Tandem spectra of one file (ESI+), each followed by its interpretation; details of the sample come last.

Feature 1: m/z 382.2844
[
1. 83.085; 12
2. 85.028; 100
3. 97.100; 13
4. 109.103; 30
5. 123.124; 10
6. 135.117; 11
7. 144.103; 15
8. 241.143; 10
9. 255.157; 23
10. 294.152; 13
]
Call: Fragments with one fitting formula: 135.117 C10H15+, 85.028 C4H5O2+, 83.085 C6H11+. No confident formula. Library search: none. tR 305 s.

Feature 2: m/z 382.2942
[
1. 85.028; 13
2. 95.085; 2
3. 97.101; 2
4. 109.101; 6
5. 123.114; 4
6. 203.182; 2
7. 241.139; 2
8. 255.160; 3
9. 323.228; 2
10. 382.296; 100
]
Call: Tentative composition C22H40NO4+. tR 308 s.
Assigned peaks: 382.296 C22H40NO4+ precursor; 255.160 C14H23O4+ (loss of C8H17N); 109.101 C8H13+; 97.101 C7H13+; 95.085 C7H11+; 85.028 C4H5O2+

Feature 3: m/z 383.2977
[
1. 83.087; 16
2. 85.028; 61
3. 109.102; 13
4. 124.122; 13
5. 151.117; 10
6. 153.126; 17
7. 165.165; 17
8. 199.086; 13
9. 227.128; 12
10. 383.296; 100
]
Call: Fragments with one fitting formula: 165.165 C12H21+, 109.102 C8H13+. No confident formula. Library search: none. tR 297 s.

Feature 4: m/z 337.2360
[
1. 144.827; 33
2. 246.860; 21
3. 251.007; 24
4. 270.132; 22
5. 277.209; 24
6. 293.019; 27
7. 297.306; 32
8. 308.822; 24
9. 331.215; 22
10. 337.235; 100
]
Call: Tentative composition C20H33O4+. A better scan would help confirm this. tR 305 s.

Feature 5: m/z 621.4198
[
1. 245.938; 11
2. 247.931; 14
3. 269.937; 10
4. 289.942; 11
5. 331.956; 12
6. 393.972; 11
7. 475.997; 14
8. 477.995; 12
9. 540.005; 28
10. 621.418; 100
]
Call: Tentative composition C30H62NaO11+. Another ion of the same compound would help confirm this. Some main peaks are unassigned, so the spectrum may be mixed. tR 292 s.

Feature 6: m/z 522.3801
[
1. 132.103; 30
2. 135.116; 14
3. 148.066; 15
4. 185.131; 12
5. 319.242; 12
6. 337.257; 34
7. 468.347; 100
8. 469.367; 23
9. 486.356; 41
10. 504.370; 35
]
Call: Likely formula C30H51NO6 ([M+H]+, ion C30H52NO6+). Likely class: Steroids and steroid derivatives. tR 290 s.
Ranked candidates for C30H51NO6 [M+H]+: CCOC(=O)CCCNC(=O)CCC(C)C1CCC2C3C(O)CC4CC(O)CCC4(C)C3CC(O)C12C (0.22); CC(CCC(=O)NCCCCCC(=O)O)C1CCC2C3C(O)CC4CC(O)CCC4(C)C3CC(O)C12C (0.11); COC(=O)C(NC(=O)CCC(C)C1CCC2C3C(O)CC4CC(O)CCC4(C)C3CC(O)C12C)C(C)C (0.10); none of these (0.57)
Assigned peaks: 504.370 C30H50NO5+ (loss of H2O); 486.356 C30H48NO4+ (loss of 2 H2O); 468.347 C30H46NO3+ (loss of 3 H2O); 337.257 C17H37O6+ (loss of C13H15N); 135.116 C10H15+; 132.103 C6H14NO2+

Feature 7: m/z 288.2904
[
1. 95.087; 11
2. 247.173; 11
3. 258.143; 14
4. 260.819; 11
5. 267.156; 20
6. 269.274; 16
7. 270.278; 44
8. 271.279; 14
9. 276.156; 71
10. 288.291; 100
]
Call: Tentative composition C17H38NO2+. Some main peaks are unassigned, so the spectrum may be mixed. tR 314 s.

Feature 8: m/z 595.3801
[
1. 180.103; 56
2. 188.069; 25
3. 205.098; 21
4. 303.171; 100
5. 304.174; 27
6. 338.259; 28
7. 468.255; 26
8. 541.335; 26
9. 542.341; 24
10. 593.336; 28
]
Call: Tentative composition C33H55O9+. A better scan would help confirm this. Some main peaks are unassigned, so the spectrum may be mixed. tR 289 s.

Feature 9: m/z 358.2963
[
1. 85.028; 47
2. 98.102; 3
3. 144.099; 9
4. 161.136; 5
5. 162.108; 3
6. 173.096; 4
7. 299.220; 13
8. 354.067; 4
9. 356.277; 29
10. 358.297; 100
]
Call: Tentative composition C20H40NO4+. tR 308 s.
Assigned peaks: 358.297 C20H40NO4+ precursor; 299.220 C17H31O4+ (loss of C3H9N); 173.096 C12H13O+ (loss of C8H27NO3); 85.028 C4H5O2+

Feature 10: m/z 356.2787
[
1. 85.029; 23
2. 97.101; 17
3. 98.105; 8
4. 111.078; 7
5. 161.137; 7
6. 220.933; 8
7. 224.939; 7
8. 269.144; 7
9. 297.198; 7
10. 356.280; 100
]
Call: Tentative composition C20H38NO4+. A better scan would help confirm this. tR 299 s.

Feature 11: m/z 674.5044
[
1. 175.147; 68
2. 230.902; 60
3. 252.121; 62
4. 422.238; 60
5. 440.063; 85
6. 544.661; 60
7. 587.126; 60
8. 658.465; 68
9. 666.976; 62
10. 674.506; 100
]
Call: Tentative composition C33H72NO12+. A better scan would help confirm this. Some main peaks are unassigned, so the spectrum may be mixed. tR 311 s.

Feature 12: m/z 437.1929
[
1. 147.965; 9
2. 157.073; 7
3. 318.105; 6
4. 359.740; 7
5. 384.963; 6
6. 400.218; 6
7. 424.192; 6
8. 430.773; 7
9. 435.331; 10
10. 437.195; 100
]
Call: Tentative composition C24H30NaO6+. Another ion of the same compound would help confirm this. tR 302 s.

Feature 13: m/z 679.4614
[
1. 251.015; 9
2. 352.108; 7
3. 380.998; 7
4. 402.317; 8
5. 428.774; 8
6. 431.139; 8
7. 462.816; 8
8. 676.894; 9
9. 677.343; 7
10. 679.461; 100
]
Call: Tentative composition C33H68NaO12+. Another ion of the same compound would help confirm this. tR 308 s.

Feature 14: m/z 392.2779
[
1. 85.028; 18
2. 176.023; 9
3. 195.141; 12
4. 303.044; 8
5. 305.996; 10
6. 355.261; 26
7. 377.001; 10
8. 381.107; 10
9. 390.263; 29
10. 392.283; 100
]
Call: Tentative composition C23H38NO4+. A better scan would help confirm this. tR 296 s.

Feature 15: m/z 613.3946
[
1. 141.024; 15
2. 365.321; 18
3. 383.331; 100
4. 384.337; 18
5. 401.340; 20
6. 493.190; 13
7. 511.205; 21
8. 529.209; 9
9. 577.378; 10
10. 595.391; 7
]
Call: Tentatively cholestane-3,7,12,25-tetrol-3-glucuronide, CC(CCCC(C)(C)O)C1CCC2C3C(O)CC4CC(OC5OC(C(=O)O)C(O)C(O)C5O)CCC4(C)C3CC(O)C12C or a related isomer (C33H56O10, [M+H]+). Likely class: Steroids and steroid derivatives. tR 290 s.
Ranked candidates for C33H56O10 [M+H]+: cholestane-3,7,12,25-tetrol-3-glucuronide, CC(CCCC(C)(C)O)C1CCC2C3C(O)CC4CC(OC5OC(C(=O)O)C(O)C(O)C5O)CCC4(C)C3CC(O)C12C (0.19); none of these (0.81)
Assigned peaks: 577.378 C33H53O8+ (loss of 2 H2O); 401.340 C27H45O2+; 383.331 C27H43O+

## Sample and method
Organism or sample type: Homo sapiens
MS platform: impact
Preparation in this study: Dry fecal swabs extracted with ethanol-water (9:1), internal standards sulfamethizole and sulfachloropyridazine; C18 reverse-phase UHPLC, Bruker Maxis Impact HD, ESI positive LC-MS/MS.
Material: feces
Time: day 0
Extract: ethanol-water (9:1)
Clinical group: healthy
Method: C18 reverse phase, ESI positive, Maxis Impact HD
Project: Malawi Legume Study
MassIVE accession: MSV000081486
